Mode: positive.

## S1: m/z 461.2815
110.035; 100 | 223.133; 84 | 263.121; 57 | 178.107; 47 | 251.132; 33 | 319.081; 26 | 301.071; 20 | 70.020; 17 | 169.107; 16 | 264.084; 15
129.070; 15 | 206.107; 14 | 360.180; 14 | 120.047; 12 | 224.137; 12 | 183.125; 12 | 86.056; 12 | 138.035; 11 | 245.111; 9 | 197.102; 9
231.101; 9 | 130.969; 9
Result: Low-mass fragments fit 129.070 C10H9+, 110.035 C4H4N3O+. Elutes at 2.9 min.

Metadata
Organism or sample type: Paenibacillus
Acquired on: impact HD
Study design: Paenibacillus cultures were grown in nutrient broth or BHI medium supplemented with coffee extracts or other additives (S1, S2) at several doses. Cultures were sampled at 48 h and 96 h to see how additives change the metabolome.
Material: bacterial culture extract
Medium: BHI
Time: 96 h
Treatment: coffee extract
Data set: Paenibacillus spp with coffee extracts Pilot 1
Tags: Paenibacillus, Coffee
Accession: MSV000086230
